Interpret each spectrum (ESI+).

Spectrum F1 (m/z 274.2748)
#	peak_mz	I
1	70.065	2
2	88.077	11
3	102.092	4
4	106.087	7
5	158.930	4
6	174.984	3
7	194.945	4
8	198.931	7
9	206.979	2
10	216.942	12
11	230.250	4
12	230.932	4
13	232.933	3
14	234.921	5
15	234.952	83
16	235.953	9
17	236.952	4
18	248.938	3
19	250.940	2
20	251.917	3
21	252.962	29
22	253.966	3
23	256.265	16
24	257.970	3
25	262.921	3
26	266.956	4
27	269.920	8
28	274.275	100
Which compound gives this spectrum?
Composition C16H36NO2+; not identified further. Observed at 315 s.

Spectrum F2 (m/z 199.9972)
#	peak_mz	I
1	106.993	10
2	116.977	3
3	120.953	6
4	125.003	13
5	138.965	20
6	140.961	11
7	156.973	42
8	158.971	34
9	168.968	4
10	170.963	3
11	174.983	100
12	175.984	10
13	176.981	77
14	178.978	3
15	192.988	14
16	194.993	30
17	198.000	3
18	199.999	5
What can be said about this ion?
Reads as inorganic or metal-containing ion. Confidence 0.80. Observed at 264 s.

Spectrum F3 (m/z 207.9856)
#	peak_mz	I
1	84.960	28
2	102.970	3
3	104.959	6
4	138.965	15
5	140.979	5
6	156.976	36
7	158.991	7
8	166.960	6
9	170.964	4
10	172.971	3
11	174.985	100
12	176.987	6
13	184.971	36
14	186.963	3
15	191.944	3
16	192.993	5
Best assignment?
Reads as inorganic or metal-containing ion. Confidence 0.80. Observed at 282 s.

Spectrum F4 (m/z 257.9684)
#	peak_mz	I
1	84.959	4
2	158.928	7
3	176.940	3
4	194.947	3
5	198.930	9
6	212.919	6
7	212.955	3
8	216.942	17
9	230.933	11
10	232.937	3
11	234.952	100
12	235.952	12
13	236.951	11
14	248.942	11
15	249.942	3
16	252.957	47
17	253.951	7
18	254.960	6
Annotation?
Reads as inorganic or metal-containing ion. Confidence 0.80. Observed at 286 s.

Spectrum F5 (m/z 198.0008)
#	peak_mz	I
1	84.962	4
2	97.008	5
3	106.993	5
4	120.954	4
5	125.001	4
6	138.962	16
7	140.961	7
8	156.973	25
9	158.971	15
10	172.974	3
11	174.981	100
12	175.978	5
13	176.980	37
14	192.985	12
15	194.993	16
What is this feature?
Reads as inorganic or metal-containing ion. Confidence 0.80. Observed at 274 s.

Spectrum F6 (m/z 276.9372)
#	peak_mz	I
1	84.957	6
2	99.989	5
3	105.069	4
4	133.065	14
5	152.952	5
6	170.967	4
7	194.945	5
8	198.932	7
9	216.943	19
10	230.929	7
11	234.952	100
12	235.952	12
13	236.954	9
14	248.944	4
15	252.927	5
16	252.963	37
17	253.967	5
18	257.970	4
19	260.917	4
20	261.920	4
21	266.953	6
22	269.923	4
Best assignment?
Reads as inorganic or metal-containing ion. Confidence 0.80. Observed at 337 s.

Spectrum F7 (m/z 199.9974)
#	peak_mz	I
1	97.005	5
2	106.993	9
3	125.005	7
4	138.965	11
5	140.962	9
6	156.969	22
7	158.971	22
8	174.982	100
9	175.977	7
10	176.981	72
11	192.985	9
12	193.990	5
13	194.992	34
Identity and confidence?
Reads as inorganic or metal-containing ion. Confidence 0.80. Observed at 296 s.

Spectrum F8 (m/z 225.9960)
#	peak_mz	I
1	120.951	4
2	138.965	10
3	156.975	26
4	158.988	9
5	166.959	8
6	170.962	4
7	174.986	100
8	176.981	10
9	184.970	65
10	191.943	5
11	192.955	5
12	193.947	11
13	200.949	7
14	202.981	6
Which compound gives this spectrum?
Reads as inorganic or metal-containing ion. Confidence 0.80. Observed at 282 s.

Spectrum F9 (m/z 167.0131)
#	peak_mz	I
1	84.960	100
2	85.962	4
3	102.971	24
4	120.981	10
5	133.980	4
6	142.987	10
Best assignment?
Reads as inorganic or metal-containing ion. Confidence 0.80. Observed at 278 s.

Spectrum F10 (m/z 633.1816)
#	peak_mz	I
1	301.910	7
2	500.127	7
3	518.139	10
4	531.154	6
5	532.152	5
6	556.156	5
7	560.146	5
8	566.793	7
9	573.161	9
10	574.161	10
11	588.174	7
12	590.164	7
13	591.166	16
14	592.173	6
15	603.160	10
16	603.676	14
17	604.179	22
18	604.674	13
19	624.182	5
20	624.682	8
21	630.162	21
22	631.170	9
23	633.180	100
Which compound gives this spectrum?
Best ion formula, uncertain: C28H34NaO15+. A better scan would help confirm this. Observed at 327 s.

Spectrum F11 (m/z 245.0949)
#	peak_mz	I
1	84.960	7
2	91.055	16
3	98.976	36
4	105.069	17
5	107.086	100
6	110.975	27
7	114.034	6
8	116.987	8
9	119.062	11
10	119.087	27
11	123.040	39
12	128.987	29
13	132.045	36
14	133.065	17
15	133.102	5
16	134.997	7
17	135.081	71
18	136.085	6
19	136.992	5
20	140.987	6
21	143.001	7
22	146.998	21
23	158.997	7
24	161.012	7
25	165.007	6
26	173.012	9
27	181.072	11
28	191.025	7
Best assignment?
No confident formula. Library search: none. Observed at 346 s.

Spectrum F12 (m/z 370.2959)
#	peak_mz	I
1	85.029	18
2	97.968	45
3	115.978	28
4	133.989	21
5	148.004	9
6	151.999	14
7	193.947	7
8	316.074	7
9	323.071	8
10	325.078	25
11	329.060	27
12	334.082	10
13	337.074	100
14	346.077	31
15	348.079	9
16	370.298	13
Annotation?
Composition C21H40NO4+; not identified further. Much of the strong signal is not assigned to this ion. Observed at 353 s.

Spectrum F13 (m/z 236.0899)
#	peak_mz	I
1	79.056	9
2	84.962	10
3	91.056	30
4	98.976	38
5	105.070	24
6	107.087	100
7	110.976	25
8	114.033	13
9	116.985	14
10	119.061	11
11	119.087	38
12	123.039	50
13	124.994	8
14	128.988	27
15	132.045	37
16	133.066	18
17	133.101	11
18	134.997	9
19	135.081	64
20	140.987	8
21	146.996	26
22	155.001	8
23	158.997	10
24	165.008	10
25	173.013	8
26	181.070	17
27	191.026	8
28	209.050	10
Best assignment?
No confident formula. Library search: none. Observed at 347 s.

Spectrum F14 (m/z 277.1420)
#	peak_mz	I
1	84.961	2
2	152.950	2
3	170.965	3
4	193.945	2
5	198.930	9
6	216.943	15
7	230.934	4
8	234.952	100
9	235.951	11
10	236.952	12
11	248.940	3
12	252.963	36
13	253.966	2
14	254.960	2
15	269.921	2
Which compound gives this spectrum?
Reads as inorganic or metal-containing ion. Confidence 0.80. Observed at 299 s.

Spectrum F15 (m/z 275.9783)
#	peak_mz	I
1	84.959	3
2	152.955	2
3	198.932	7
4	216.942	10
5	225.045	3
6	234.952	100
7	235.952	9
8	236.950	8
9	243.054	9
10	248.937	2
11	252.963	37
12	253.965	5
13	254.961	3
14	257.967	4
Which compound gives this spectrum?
Reads as inorganic or metal-containing ion. Confidence 0.80. Observed at 266 s.

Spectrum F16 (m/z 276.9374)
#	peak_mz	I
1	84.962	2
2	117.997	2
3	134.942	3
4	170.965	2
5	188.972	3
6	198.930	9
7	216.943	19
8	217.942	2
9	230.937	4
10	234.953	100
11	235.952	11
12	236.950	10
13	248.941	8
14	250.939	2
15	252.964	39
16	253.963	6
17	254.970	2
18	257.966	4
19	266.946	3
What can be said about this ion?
Reads as inorganic or metal-containing ion. Confidence 0.80. Observed at 305 s.

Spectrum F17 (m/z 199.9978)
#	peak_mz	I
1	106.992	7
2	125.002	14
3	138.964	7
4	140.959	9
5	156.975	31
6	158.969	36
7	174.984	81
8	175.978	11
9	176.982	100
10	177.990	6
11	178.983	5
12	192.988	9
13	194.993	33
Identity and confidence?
Reads as inorganic or metal-containing ion. Confidence 0.80. Observed at 329 s.

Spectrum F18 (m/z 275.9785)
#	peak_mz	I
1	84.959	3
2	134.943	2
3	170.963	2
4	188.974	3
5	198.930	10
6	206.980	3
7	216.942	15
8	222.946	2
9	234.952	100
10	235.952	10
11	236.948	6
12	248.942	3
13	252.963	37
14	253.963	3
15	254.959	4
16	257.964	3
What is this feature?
Reads as inorganic or metal-containing ion. Confidence 0.80. Observed at 296 s.

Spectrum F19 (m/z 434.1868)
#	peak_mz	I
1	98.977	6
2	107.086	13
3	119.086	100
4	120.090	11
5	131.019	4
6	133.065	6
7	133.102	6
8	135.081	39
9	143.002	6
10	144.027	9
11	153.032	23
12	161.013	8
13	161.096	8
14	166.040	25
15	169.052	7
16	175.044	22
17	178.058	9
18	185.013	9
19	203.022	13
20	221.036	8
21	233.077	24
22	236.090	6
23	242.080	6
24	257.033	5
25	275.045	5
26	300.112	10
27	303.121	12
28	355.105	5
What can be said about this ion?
No confident formula. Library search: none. Observed at 347 s.

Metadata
Source: Mus musculus
Mass spectrometer: impact
Preparation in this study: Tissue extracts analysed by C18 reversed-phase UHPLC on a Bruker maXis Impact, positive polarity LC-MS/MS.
Method: C18 RP-UHPLC positive maXis Impact
Treatment: GBS colonization
Material: cervix
Accession: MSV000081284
